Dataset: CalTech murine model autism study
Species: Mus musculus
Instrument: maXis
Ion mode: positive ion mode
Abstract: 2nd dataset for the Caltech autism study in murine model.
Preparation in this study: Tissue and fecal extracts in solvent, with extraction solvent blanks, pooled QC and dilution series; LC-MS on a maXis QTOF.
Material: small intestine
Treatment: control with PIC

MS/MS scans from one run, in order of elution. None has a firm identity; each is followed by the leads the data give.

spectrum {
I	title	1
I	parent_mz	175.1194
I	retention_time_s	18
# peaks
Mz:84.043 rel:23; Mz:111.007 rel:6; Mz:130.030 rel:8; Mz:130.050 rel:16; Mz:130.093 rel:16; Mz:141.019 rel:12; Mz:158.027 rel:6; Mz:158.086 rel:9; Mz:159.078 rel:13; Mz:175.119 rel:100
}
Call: The ion is C6H15N4O2+. This scan alone may not settle the call.

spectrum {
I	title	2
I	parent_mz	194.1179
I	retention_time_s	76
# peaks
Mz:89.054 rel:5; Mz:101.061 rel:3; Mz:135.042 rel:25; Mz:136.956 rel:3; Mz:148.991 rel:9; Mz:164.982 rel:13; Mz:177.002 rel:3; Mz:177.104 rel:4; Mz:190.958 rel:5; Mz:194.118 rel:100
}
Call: Ion formula probably C11H16NO2+.

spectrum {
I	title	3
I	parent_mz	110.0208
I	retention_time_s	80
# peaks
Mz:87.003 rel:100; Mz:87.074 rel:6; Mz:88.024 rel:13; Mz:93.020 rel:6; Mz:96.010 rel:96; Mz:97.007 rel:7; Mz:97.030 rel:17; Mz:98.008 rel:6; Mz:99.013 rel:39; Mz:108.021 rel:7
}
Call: Likely magnesium adduct ion: MgC2H7O2Na+.

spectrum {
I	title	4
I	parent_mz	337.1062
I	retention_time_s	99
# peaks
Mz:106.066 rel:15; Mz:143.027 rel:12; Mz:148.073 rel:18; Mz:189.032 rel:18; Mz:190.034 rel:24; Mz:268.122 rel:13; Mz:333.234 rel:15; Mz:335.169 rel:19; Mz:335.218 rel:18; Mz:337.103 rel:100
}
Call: Not annotated.

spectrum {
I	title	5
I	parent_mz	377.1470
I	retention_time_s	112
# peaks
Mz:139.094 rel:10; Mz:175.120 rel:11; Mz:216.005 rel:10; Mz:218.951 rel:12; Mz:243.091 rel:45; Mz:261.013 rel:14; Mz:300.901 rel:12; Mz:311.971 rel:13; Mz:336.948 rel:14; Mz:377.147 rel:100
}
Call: Ion formula probably C17H21N4O6+.

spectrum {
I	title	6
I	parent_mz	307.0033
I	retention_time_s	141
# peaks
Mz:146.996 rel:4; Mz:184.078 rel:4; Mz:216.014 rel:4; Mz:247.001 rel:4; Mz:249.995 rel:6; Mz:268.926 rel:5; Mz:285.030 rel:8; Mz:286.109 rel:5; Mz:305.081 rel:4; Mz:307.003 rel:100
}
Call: The ion is C10H9ClN4NaO2S+. Another ion of the same compound would help confirm this.

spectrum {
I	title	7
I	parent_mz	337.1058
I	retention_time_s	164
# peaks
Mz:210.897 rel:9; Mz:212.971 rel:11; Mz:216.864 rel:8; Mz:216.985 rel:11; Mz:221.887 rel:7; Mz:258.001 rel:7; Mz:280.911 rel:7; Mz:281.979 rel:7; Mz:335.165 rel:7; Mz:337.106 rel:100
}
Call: Ion formula probably C18H18NaO5+. Another ion of the same compound would help confirm this.

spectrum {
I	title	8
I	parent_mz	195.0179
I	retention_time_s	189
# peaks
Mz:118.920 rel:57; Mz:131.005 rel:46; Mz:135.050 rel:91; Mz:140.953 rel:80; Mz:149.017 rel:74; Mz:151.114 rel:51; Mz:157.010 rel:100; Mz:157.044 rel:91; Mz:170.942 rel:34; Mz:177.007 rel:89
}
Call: Mass differences fit H2O to 177.007. Ion formula probably C11H3N2O2+. May be an in-source fragment.
